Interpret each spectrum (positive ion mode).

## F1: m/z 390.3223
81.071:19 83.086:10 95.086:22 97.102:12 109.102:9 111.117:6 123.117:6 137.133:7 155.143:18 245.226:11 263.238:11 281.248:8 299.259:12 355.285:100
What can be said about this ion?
Probably MG 18:1;O, C21H40O5, as [M+NH4]+. RT 9.6 min.
Peak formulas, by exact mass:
81.071 C6H9+
83.086 C6H11+
95.086 C7H11+
97.102 C7H13+
109.102 C8H13+
111.117 C8H15+
123.117 C9H15+
137.133 C10H17+
155.143 C10H19O+
245.226 C18H29+ loss of C3H15NO5
263.238 C18H31O+ loss of C3H13NO4
281.248 C18H33O2+ loss of C3H11NO3
299.259 C18H35O3+ loss of C3H9NO2
355.285 C21H39O4+ loss of H2O + NH3

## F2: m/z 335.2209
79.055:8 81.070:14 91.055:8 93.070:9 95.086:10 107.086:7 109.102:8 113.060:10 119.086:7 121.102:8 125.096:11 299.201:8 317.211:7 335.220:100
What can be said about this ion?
Best ion formula, uncertain: C18H32NaO4+. This spectrum alone may not be enough to confirm it. RT 9.5 min.
Chance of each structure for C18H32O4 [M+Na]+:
9-hydroxy-9-[(1E,3Z)-nona-1,3-dienoxy]nonanoic acid, CCCCCC=CC=COC(O)CCCCCCCC(=O)O, p=5%
something else, p=95%
Peak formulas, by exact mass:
79.055 C6H7+
81.070 C6H9+
91.055 C7H7+
93.070 C7H9+
95.086 C7H11+
107.086 C8H11+
109.102 C8H13+
113.060 C6H9O2+
119.086 C9H11+
121.102 C9H13+
125.096 C8H13O+
317.211 C18H30NaO3+ loss of H2O
335.220 precursor

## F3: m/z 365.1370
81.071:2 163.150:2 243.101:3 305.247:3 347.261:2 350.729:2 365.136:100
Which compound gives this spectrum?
Best ion formula, uncertain: C20H22NaO5+. A better scan would help confirm this. RT 9.6 min.
Peak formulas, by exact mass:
81.071 C6H9+
163.150 C12H19+
243.101 C13H16NaO3+ loss of C7H6O2
365.136 precursor

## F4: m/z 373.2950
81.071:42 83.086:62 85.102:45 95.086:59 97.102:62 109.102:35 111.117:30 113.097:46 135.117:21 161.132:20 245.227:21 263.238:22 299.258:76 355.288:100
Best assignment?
Composition C21H41O5+; not identified further. RT 9.5 min.
Peak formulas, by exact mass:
81.071 C6H9+
83.086 C6H11+
85.102 C6H13+
95.086 C7H11+
97.102 C7H13+
109.102 C8H13+
111.117 C8H15+
113.097 C7H13O+
135.117 C10H15+
161.132 C12H17+
245.227 C18H29+ loss of C3H12O5
263.238 C18H31O+ loss of C3H10O4
299.258 C18H35O3+ loss of C3H6O2

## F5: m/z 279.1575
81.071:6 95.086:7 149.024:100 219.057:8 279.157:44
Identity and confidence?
Best ion formula, uncertain: C14H24NaO4+. A better scan would help confirm this. RT 9.6 min.

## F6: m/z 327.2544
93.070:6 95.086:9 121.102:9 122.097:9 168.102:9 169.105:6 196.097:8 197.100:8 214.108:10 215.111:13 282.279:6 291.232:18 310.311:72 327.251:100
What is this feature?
Fragments with one fitting formula: 122.097 C8H12N+, 121.102 C9H13+, 95.086 C7H11+, 93.070 C7H9+. Formula: undetermined. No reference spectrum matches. RT 9.6 min.

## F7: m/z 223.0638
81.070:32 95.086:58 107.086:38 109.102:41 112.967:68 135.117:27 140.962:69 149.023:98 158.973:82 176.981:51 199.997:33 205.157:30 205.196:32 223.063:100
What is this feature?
Fragments with one fitting formula: 107.086 C8H11+, 95.086 C7H11+, 81.070 C6H9+. Formula: undetermined. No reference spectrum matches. RT 9.6 min.

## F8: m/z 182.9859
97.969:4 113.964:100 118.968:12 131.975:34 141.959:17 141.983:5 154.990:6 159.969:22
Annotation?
Reads as inorganic or metal-containing ion. RT 9.6 min.

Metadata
Sample origin: Mus musculus
Instrument: Q Exactive
Preparation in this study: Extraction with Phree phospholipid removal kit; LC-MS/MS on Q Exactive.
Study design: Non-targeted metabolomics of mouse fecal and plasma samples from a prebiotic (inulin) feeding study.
Treatment: inulin prebiotic
Extract: Phree phospholipid removal kit
Material: plasma
Dataset: Plasma and Fecal Samples
Tags: metabolomics, plasma
